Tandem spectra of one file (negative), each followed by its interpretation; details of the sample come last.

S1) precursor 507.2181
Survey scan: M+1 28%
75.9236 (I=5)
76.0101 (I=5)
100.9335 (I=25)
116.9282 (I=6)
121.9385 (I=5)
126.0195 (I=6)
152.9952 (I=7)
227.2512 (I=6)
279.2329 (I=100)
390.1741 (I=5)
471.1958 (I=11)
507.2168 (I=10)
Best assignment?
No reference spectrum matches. Formula: undetermined. Mass differences fit 2 H2O to 471.1958. Retention 2.5 min. Energy setting: 30.

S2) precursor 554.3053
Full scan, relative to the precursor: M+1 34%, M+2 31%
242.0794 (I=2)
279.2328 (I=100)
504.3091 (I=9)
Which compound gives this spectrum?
Tentatively the lipid LPC 18:2 (C26H50NO7P, [M+Cl]-). Retention 2.3 min. Energy setting: 30.
Peak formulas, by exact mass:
  279.2328 C18H31O2-

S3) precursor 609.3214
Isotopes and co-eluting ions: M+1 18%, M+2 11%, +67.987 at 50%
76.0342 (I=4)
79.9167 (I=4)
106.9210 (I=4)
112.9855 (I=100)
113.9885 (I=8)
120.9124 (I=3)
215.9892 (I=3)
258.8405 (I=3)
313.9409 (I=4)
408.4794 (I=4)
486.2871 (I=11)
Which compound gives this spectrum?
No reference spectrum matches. Formula candidates: C23H53N4O10S2-, score 0.37. Retention 2.9 min. Energy setting: 30.

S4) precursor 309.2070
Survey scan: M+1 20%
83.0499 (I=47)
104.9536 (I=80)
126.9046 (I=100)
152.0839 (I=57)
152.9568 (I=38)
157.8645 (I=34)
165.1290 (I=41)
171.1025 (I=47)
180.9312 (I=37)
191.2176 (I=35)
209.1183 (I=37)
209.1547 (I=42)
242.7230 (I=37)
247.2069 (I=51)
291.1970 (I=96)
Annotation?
Best ion formula, uncertain: C18H29O4-. Retention 3.1 min. Energy setting: 30.
Peak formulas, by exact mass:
  291.1970 C18H27O3- loss of H2O
  247.2069 C17H27O- loss of CH2O3
  209.1547 C13H21O2-
  209.1183 C12H17O3-
  171.1025 C9H15O3-
  165.1290 C11H17O-
  152.0839 C9H12O2-•
  83.0499 C5H7O-

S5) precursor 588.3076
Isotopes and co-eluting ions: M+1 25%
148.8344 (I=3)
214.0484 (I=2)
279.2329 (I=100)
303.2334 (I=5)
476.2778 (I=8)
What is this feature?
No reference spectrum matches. Formula candidates: C32H47NO7P-, score 0.17. Retention 2.3 min. Energy setting: 30.

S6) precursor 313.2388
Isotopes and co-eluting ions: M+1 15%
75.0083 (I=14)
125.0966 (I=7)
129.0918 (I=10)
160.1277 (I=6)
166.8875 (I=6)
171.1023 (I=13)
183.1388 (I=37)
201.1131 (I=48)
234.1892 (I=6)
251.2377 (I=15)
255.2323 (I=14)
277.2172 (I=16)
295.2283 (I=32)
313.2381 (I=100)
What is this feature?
Likely the lipid FA 18:1;O2 (C18H34O4, [M-H]-). Retention 2.7 min. Energy setting: 30.
Peak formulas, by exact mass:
  313.2381 C18H33O4- precursor
  295.2283 C18H31O3- loss of H2O
  277.2172 C18H29O2- loss of 2 H2O
  255.2323 C16H31O2- loss of C2H2O2
  251.2377 C17H31O- loss of CH2O3
  201.1131 C10H17O4-
  183.1388 C11H19O2-
  171.1023 C9H15O3-
  129.0918 C7H13O2-
  125.0966 C8H13O-
  75.0083 C2H3O3-

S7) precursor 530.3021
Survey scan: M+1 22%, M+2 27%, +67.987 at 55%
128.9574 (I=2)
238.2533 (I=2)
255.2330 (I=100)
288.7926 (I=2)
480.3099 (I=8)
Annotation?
Likely the lipid LPC 16:0 (C24H50NO7P, [M+Cl]-). A better scan would help confirm this. Retention 3.0 min. Energy setting: 30.
Peak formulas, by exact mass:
  255.2330 C16H31O2-

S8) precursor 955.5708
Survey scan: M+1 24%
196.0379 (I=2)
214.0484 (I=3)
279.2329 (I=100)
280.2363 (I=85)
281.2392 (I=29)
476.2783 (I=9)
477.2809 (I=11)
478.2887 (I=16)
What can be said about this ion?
Best ion formula, uncertain: C46H87N2O14P2-. What was isolated is the M+2 isotope of that ion. Retention 2.3 min. Energy setting: 30.

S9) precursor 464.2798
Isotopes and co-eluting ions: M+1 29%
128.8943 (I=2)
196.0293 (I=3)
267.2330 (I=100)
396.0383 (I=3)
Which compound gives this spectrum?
Likely the lipid LPE 17:1 (C22H44NO7P, [M-H]-). Retention 2.7 min. Energy setting: 30.
Peak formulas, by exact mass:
  267.2330 C17H31O2-

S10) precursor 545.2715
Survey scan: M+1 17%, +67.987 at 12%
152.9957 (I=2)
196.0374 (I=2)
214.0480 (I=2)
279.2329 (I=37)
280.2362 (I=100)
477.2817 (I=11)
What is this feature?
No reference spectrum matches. Formula: undetermined. Retention 2.4 min. Energy setting: 30.

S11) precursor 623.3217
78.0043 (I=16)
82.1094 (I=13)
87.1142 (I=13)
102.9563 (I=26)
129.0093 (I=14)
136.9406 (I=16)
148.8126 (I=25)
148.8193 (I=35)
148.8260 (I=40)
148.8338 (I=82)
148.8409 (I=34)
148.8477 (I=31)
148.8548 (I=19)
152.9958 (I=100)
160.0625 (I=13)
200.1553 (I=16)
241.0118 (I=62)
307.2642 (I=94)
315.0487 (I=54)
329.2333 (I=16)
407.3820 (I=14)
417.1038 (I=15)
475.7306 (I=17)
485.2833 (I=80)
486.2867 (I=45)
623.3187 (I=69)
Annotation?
Ion formula C29H52O12P-; adduct and structure open. The spectrum may be mixed. Retention 2.7 min. Energy setting: 30.

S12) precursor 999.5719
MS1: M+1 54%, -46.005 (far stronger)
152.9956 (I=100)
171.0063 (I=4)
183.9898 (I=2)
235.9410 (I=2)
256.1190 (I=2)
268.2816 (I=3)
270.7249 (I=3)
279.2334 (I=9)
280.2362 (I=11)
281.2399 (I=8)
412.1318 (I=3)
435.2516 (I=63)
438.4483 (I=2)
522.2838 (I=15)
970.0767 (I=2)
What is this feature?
Best ion formula, uncertain: C47H89N2O16P2-. This ion alone may not settle the call. Retention 2.4 min. Energy setting: 30.
Peak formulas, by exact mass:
  279.2334 C18H31O2-
  171.0063 C3H8O6P-
  152.9956 C3H6O5P-

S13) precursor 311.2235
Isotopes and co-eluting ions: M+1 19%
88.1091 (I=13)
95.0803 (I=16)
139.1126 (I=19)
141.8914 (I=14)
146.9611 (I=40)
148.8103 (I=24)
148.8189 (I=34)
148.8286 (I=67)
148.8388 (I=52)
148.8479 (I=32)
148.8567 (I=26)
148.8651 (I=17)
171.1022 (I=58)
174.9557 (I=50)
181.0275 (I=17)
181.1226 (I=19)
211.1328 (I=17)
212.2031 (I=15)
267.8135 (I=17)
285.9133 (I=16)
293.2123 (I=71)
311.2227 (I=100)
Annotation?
Best ion formula, uncertain: C18H31O4-. May be an in-source fragment. Retention 2.6 min. Energy setting: 30.

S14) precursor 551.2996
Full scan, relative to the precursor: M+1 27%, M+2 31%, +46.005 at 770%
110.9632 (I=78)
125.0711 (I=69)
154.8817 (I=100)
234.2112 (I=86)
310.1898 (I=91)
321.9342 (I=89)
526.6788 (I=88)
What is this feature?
Best ion formula, uncertain: C26H48O10P-. This ion alone may not settle the call. Much of the strong signal is not assigned to this ion. Retention 2.9 min. Energy setting: 30.

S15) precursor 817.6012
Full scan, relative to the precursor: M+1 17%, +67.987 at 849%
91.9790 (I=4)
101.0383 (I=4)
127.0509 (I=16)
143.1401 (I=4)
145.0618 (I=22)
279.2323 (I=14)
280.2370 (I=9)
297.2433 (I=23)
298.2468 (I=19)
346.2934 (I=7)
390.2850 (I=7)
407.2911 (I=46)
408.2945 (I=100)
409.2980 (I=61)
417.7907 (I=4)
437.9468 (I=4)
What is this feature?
The ion at 408.2945 would be the monomer if this is a proton-bound dimer. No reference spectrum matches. Formula: undetermined. Retention 2.5 min. Energy setting: 30.

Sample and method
Sample origin: Helicoverpa armigera
Mass spectrometer: Thermo Fusion Tribrid Orbitrap
Preparation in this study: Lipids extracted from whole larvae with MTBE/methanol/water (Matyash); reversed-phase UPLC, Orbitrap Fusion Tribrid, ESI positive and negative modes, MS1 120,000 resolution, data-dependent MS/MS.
Medium: artificial diet
Material: whole larvae
Method: negative mode
Treatment: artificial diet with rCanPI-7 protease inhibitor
Time: early response (0.5-6 h)
Data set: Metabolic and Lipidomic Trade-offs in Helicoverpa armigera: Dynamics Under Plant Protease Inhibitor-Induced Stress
